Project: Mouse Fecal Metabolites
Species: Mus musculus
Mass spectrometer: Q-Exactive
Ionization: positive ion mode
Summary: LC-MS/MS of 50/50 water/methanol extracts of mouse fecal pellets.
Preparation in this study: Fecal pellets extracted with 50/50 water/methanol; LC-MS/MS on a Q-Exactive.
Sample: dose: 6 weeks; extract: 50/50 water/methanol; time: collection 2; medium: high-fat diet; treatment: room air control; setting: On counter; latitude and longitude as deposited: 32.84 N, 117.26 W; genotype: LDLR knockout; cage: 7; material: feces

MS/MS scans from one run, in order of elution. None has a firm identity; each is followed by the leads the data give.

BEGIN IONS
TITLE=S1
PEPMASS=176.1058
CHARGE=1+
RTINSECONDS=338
58.0656 93 C3H8N+
68.0498 49 C4H6N+
81.0449 50
82.0527 855
83.0612 81
88.0215 59
91.0542 52 C7H7+ (loss of C4H7NO)
93.0449 91
94.0526 183
95.0604 465
96.0685 60
108.0564 50
108.0682 142
110.0714 56
119.0493 191 C8H7O+ (loss of C3H7N)
120.0556 106
122.0715 66
134.0715 429
135.0686 169
135.0793 956 C9H11O+ (loss of C2H3N)
136.0756 51 C8H10NO+ (loss of C3H4)
136.0883 163
137.0839 92
148.0891 40
149.0233 44
153.0898 64
161.0821 135
176.1059 999 precursor
END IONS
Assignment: Tentative composition C11H14NO+. This scan alone may not settle the call. Estimated probability 0.82.

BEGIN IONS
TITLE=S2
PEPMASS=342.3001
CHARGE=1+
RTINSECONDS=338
55.0552 44 C4H7+
57.0704 99 C4H9+
67.0547 53 C5H7+
69.0709 74 C5H9+
71.0865 88 C5H11+
72.0818 442 C4H10N+
76.0403 99 C2H6NO2+
81.0709 97 C6H9+
83.0858 66 C6H11+
85.1023 48 C6H13+
86.0603 45 C4H8NO+
86.0975 999 C5H12N+
87.1009 73
95.0867 140 C7H11+
97.1024 54 C7H13+
109.1027 96
118.0879 374
121.1016 63 C9H13+
123.1186 53
132.1039 653
133.1067 52
134.0654 103
135.1171 45 C10H15+
184.0766 66
END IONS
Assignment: Tentatively Leu-C14:0, CCCCCCCCCCCCCC(=O)NC(CC(C)C)C(=O)O or a related isomer (C20H39NO3, [M+H]+). Class: Carboxylic acids and derivatives. Estimated probability 0.70.

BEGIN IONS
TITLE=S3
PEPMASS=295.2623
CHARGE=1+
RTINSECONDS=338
55.0547 329 C4H7+
57.0704 401 C4H9+
67.0546 321 C5H7+
69.0702 999 C5H9+
71.0858 270 C5H11+
81.0700 719 C6H9+
83.0856 884 C6H11+
93.0699 234 C7H9+
95.0855 752 C7H11+
97.1012 882 C7H13+
107.0856 256 C8H11+
109.1013 527 C8H13+
111.1169 439 C8H15+
119.0857 249 C9H11+
121.1013 344 C9H13+
123.1170 307 C9H15+
133.1014 350 C10H13+
135.1170 316 C10H15+
147.1170 295 C11H15+
149.1326 319 C11H17+
161.1324 266 C12H17+
163.1481 215 C12H19+
175.1484 212
189.1641 166
245.2261 795 C18H29+ (loss of CH6O2)
246.2294 196
263.2365 649 C18H31O+ (loss of CH4O)
264.2401 177
END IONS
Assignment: Tentatively the lipid FA 18:1;O methyl ester (C19H36O3, [M+H-H2O]+). Estimated probability 0.66.

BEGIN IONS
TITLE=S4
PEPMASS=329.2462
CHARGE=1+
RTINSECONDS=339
67.0546 240 C5H7+
69.0702 150 C5H9+
81.0700 410 C6H9+
83.0856 166 C6H11+
90.0550 410
91.0540 152 C7H7+
93.0699 322 C7H9+
95.0855 394 C7H11+
105.0699 184 C8H9+
107.0856 225 C8H11+
109.1013 301 C8H13+
119.0857 271 C9H11+
121.1013 351 C9H13+
123.1170 166 C9H15+
131.0857 245 C10H11+
133.1014 313 C10H13+
135.1170 295 C10H15+
145.1013 217 C11H13+
147.1170 245 C11H15+
149.1327 203 C11H17+
159.1170 168 C12H15+
161.1325 231 C12H17+
163.1480 162 C12H19+
173.1328 189 C13H17+
175.1483 179 C13H19+
187.1483 151 C14H19+
215.1794 163 C16H23+
329.2469 999 precursor
END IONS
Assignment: Composition C22H33O2+; not identified further. Class: Fatty Acyls. Estimated probability 1.00.

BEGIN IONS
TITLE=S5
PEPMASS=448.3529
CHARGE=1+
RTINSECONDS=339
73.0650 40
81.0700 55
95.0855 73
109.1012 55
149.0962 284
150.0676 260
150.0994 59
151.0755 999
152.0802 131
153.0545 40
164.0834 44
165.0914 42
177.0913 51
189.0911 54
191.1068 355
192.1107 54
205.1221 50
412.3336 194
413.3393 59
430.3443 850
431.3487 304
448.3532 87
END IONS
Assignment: Tentative composition C28H47O4+. What was isolated is the M+1 isotope of that ion. Estimated probability 0.68.

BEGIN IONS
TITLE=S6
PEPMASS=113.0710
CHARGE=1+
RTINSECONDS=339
54.0343 147 C3H4N+ (loss of C2H5NO)
56.0499 43 C3H6N+ (loss of C2H3NO)
58.0656 48 C3H8N+ (loss of C2HNO)
60.0448 70 C2H6NO+ (loss of C3H3N)
68.0498 48 C4H6N+ (loss of CH3NO)
70.0290 90 C3H4NO+ (loss of C2H5N)
70.0528 73
70.0654 297 C4H8N+ (loss of HNCO)
71.0606 158 C3H7N2+ (loss of C2H2O)
72.0810 108
72.9373 134
83.0605 999 C4H7N2+ (loss of CH2O)
84.0637 62
85.0761 59 C4H9N2+ (loss of CO)
89.0019 128
90.0007 68
90.9477 76
95.0604 106 C5H7N2+ (loss of H2O)
96.0079 57
96.0807 150
97.0760 73
98.0072 125
99.0060 58
113.0711 119 precursor
END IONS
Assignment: Ion C5H9N2O+, likely [M+H]+ of C5H8N2O; structure open. Estimated probability 0.77.

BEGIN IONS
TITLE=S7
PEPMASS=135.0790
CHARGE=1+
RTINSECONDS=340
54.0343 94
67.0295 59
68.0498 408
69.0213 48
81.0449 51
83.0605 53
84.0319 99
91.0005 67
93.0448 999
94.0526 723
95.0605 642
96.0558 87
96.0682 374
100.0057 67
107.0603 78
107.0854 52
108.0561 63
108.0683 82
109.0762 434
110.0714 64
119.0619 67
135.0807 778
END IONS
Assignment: By mass alone: 107.0854 C8H11+, 95.0605 C5H7N2+, 81.0449 C4H5N2+, 68.0498 C4H6N+, 67.0295 C3H3N2+.

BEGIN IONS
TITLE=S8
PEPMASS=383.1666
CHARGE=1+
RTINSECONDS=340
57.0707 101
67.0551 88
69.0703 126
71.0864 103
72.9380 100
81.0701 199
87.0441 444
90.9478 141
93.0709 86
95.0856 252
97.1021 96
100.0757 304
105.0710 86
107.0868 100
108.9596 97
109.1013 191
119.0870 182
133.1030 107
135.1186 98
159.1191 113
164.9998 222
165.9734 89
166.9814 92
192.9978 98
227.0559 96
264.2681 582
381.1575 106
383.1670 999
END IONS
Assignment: Reads as iron adduct ion (FeC14H35N2O4S+). This scan alone may not settle the call. Estimated probability 0.75.

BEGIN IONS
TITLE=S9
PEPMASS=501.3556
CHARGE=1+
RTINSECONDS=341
81.0707 6 C6H9+
87.0926 11
95.0862 5 C7H11+
109.1021 6 C8H13+
180.1047 11
203.0681 9 C10H12NaO3+
321.2762 28 C19H38NaO2+
322.2846 7
419.1807 7
420.1804 5
483.3442 15 C29H48NaO4+ (loss of H2O)
501.3572 999 precursor
END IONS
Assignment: Ion C29H50NaO5+, likely [M+Na]+ of C29H50O5; structure open. Class: Prenol lipids. This scan alone may not settle the call. Estimated probability 0.90.
Structure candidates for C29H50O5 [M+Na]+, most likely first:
  8% CC1=C(C)C2(OO)OC(C)(CCCC(C)CCCC(C)CCCC(C)C)CCC23OC3(C)C1=O
  6% CC1=C2CCC(C)(CCCC(C)CCCC(C)CCCC(C)C)OC2(OO)C2(C)OC2(C)C1=O
  4% CC1=C(CCC(C)(O)CCCC(C)CCCC(C)CCCC(C)C)C(=O)C(CO)=C(CO)C1=O
  4% CC1=C(C)C(=O)C2(CCC(C)(CCCC(C)CCCC(C)CCCC(C)CO)O2)C(C)(O)C1=O (in silico)
  78% other

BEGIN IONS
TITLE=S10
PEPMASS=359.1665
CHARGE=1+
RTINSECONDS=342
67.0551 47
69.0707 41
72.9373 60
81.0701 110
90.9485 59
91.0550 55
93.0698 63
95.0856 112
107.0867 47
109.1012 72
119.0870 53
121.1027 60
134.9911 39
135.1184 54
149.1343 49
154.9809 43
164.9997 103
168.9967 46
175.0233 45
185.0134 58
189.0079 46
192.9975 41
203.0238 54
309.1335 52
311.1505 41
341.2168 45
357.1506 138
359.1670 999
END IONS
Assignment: Reads as iron adduct ion (FeC17H34NOCl+). This scan alone may not settle the call. Estimated probability 0.72.

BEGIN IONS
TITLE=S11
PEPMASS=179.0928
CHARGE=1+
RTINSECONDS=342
68.0498 47 C4H6N+
95.0604 246 C5H7N2+ (loss of C3H4N2O)
96.0555 56 C4H6N3+ (loss of C4H5NO)
97.0760 51 C5H9N2+ (loss of C3H2N2O)
110.0714 81 C5H8N3+ (loss of C3H3NO)
111.9684 64
112.0870 42 C5H10N3+ (loss of C3HNO)
116.9720 65
120.0558 60 C6H6N3+ (loss of C2H5NO)
136.0872 64 C7H10N3+ (loss of HNCO)
137.0824 999 C6H9N4+ (loss of C2H2O)
138.0866 74
138.1024 57
139.0978 51
179.0929 160 precursor
END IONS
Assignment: Ion C8H11N4O+, likely [M+H]+ of C8H10N4O; structure open. Estimated probability 0.85.

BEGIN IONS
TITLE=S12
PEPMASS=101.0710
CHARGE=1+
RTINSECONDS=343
56.0500 108 C3H6N+ (loss of CH3NO)
59.0608 999 C2H7N2+ (loss of C2H2O)
60.0448 128 C2H6NO+ (loss of C2H3N)
101.0710 84 precursor
END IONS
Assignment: Ion C4H9N2O+, likely [M+H]+ of C4H8N2O; structure open. Estimated probability 0.81.

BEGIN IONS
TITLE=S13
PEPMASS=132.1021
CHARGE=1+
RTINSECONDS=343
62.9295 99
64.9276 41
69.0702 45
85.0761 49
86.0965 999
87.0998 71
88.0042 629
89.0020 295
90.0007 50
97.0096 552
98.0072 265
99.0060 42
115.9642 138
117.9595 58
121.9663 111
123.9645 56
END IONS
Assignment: Tentatively Leucine, CC(C)CC(N)C(=O)O or a related isomer (C6H13NO2, [M+H]+). Some main peaks are unassigned, so the spectrum may be mixed.

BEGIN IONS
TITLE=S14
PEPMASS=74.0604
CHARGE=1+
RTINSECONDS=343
56.0500 406 C3H6N+ (loss of H2O)
57.0339 20 C3H5O+ (loss of NH3)
57.0452 18
57.0533 17
58.0292 23 C2H4NO+ (loss of CH4)
74.0603 999 precursor
END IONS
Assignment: Composition C3H8NO+; not identified further. Possibly formed in the source. Estimated probability 1.00.

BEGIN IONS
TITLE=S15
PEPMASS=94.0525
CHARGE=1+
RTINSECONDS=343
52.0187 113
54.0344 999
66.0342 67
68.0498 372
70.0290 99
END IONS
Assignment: By mass alone: 66.0342 C4H4N+, 54.0344 C3H4N+, 52.0187 C3H2N+.
